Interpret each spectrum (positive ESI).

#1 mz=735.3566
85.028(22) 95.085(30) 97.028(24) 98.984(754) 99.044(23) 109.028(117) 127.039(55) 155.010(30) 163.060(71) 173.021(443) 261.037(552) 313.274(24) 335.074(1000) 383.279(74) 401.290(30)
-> Fragments with one fitting formula: 163.060 C6H11O5+, 127.039 C6H7O3+, 109.028 C6H5O2+. Candidate ion formulas, none certain: C31H60O17P+ 0.30; C36H56NaO14+ 0.16. RT = 10.1 min

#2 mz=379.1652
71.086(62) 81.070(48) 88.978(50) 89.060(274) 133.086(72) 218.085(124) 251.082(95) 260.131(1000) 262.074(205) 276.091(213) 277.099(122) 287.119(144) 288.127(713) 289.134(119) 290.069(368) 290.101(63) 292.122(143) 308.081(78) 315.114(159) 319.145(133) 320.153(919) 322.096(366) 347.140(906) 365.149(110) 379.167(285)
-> Best ion formula, uncertain: C22H23N2O4+. (p = 0.70). RT = 10.3 min.
Fragment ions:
71.086 C5H11+
81.070 C6H9+
260.131 C18H16N2+•
262.074 C16H10N2O2+•
289.134 C19H17N2O+ (loss of C3H6O3)
290.069 C17H10N2O3+•
322.096 C18H14N2O4+•
347.140 C21H19N2O3+ (loss of CH4O)
365.149 C21H21N2O4+ (loss of CH2)
379.167 C22H23N2O4+ precursor

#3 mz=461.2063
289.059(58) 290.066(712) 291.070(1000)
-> Composition C25H30N2NaO5+; not identified further. Another ion of the same compound would help confirm this. Much of the strong signal is not assigned to this ion. RT = 10.3 min

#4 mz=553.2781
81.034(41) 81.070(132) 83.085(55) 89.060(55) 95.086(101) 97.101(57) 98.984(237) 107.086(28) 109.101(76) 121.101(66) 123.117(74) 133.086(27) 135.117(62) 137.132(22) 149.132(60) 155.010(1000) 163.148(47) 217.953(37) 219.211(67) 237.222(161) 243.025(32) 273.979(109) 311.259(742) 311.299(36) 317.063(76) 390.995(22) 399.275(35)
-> A weak lead: LPI 16:1, C25H47O12P, [M+H-H2O]+. (p = 0.66). RT = 10.2 min.
Fragment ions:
81.034 C5H5O+
81.070 C6H9+
83.085 C6H11+
89.060 C4H9O2+
95.086 C7H11+
97.101 C7H13+
98.984 H4O4P+
109.101 C8H13+
121.101 C9H13+
123.117 C9H15+
135.117 C10H15+
149.132 C11H17+
155.010 C3H8O5P+
163.148 C12H19+
219.211 C16H27+
237.222 C16H29O+
311.259 C19H35O3+
317.063 C9H18O10P+

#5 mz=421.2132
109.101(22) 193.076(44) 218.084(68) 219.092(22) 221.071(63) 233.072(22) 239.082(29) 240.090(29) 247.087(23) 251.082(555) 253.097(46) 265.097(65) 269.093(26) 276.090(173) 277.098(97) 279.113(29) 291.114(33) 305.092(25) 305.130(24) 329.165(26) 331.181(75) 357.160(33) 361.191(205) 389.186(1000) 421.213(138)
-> C25H29N2O4+; most likely C25H28N2O4 as [M+H]+. No structure assigned. Likely class: Diazanaphthalenes. (p = 0.83). RT = 10.3 min.
Fragment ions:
193.076 C13H9N2+
221.071 C14H9N2O+
251.082 C15H11N2O2+
253.097 C15H13N2O2+
265.097 C16H13N2O2+
276.090 C17H12N2O2+•
277.098 C17H13N2O2+
331.181 C22H23N2O+ (loss of C3H6O3)
361.191 C23H25N2O2+ (loss of C2H4O2)
389.186 C24H25N2O3+ (loss of CH4O)
421.213 C25H29N2O4+ precursor

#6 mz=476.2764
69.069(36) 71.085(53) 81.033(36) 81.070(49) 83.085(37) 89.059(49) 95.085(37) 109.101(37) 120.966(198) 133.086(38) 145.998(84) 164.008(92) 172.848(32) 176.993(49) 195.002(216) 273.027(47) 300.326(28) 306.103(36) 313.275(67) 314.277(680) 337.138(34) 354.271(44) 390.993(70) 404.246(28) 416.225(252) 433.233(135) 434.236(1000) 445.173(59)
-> Best ion formula, uncertain: C21H44NNaO7P+. This scan alone may not settle the call. RT = 10.2 min

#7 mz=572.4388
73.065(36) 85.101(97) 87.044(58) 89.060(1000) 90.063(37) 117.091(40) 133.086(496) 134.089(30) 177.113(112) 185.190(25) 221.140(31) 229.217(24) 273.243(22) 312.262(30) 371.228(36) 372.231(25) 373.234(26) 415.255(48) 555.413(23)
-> [M+NH4]+ of C28H58O10; a weak lead is CCCCCCCCCCOCCOCCOCCOCCOCCOCCOCCOCCOCCO or something close to it. Likely class: Organooxygen compounds. (p = 0.51). RT = 10.2 min.
Structure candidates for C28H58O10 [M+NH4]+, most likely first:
CCCCCCCCCCOCCOCCOCCOCCOCCOCCOCCOCCOCCO: 51%
CC(C)CCCCCCCOCCOCCOCCOCCOCCOCCOCCOCCOCCO: 4%
something else: 45%
Fragment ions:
85.101 C6H13+
87.044 C4H7O2+
89.060 C4H9O2+
133.086 C6H13O3+
177.113 C8H17O4+

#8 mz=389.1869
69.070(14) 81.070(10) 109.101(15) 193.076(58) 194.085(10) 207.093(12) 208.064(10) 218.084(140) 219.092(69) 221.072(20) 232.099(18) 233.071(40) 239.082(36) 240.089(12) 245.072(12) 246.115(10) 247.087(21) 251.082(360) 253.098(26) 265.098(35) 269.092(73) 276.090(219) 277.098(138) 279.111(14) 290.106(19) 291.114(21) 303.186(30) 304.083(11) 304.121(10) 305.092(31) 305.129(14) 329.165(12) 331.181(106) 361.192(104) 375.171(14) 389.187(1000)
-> Mass differences fit CO to 361.192. Candidate ion formulas, none certain: C24H25N2O3+ 0.40. RT = 10.3 min

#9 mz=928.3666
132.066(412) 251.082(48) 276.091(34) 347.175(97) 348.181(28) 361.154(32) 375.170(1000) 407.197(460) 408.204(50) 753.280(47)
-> [M+H]+ of C45H53N9O11S; a weak lead is CC(C)CC1NC(=O)C(c2cccs2)NC(=O)C(CC(=O)O)NC(=O)C(CC(=O)N2CCN(c3ccccc3)CC2)NC(=O)C(CC(=O)O)NC(=O)C(Cc2c[nH]c3ccccc23)NC1=O or something close to it. (p = 0.61). RT = 10.2 min.
Structure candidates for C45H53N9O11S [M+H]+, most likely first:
CC(C)CC1NC(=O)C(c2cccs2)NC(=O)C(CC(=O)O)NC(=O)C(CC(=O)N2CCN(c3ccccc3)CC2)NC(=O)C(CC(=O)O)NC(=O)C(Cc2c[nH]c3ccccc23)NC1=O: 61%
something else: 39%
Fragment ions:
132.066 C5H10NO3+

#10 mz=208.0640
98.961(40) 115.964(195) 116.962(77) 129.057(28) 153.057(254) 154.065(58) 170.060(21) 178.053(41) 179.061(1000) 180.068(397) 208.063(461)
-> Mass differences fit CO to 180.068. Candidate ion formulas, none certain: C7H14NO4S+ 0.49. RT = 10.3 min

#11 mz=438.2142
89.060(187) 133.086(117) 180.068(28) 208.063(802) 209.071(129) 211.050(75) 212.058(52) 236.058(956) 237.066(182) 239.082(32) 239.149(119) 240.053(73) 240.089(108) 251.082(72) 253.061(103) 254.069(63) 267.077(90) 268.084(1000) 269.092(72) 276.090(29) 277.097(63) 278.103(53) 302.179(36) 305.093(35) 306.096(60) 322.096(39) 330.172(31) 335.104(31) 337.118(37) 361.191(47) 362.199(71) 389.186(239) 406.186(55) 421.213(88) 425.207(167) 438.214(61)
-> C23H28N5O4+; most likely C23H27N5O4 as [M+H]+. No structure assigned. (p = 0.84). RT = 10.3 min.
Fragment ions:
208.063 C13H8N2O+•
209.071 C13H9N2O+
211.050 C12H7N2O2+
236.058 C14H8N2O2+•
237.066 C14H9N2O2+
240.089 C14H12N2O2+•
251.082 C15H11N2O2+
253.061 C14H9N2O3+
267.077 C15H11N2O3+
268.084 C15H12N2O3+•
269.092 C15H13N2O3+
277.097 C17H13N2O2+
278.103 C15H12N5O+
406.186 C22H24N5O3+ (loss of CH4O)
438.214 C23H28N5O4+ precursor

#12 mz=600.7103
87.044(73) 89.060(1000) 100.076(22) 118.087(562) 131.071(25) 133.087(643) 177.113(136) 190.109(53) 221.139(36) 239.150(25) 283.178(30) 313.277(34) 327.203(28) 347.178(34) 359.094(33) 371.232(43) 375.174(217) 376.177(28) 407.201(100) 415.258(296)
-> Fragments with one fitting formula: 89.060 C4H9O2+, 87.044 C4H7O2+. Commonly read as 89.060 (polyethylene glycol unit), though other structures fit. RT = 10.1 min

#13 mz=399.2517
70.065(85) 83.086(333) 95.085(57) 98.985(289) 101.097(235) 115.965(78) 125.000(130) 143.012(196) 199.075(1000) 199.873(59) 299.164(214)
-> Likely Tri(butoxyethyl)phosphate, CCCCOCCOP(=O)(OCCOCCCC)OCCOCCCC (C18H39O7P, [M+H]+). RT = 10.2 min

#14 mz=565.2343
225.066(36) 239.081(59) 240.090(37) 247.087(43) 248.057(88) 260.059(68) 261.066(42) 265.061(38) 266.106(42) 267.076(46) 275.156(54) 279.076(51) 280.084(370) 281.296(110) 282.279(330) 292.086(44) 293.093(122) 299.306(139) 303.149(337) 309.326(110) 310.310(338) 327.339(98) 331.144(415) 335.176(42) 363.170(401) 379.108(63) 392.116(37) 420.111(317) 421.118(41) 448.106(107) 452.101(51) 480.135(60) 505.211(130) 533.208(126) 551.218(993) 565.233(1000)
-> Mass differences fit CH4O to 533.208, C2H4O2 to 505.211. RT = 10.2 min

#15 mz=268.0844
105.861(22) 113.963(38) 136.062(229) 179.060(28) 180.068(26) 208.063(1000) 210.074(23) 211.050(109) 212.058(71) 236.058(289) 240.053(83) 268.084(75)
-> Mass differences fit CH4O to 236.058, C2H4O2 to 208.063. Fragments with one fitting formula: 136.062 C5H6N5+. Commonly read as 136.062 (protonated adenine), though other structures fit. Candidate ion formulas, none certain: C12H15ClN3O2+ 0.19. RT = 10.3 min

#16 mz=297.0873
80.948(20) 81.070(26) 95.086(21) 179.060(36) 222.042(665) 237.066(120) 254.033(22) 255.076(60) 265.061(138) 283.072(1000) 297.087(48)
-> [M+H]+ of C16H12N2O4; a weak lead is Phencomycin methyl ester, COC(=O)c1cccc2nc3c(C(=O)OC)cccc3nc12 or something close to it. Likely class: Diazanaphthalenes. (p = 0.52). RT = 10.2 min.
Structure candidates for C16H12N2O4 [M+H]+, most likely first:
Phencomycin methyl ester, COC(=O)c1cccc2nc3c(C(=O)OC)cccc3nc12: 36%
dimethyl phenazine-1,9-dicarboxylate, COC(=O)c1cccc2nc3cccc(C(=O)OC)c3nc12: 4%
something else: 60%
Fragment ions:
237.066 C14H9N2O2+ (loss of C2H4O2)
255.076 C14H11N2O3+ (loss of C2H2O)
265.061 C15H9N2O3+ (loss of CH4O)
283.072 C15H11N2O4+ (loss of CH2)
297.087 C16H13N2O4+ precursor

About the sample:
Species: Amycolatopsis japonicum
Instrument: Orbitrap ID-X
Preparation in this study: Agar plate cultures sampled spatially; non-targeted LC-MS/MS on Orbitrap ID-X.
Genotype: EDDS gene deletion mutant
Setting: agar plate
Study: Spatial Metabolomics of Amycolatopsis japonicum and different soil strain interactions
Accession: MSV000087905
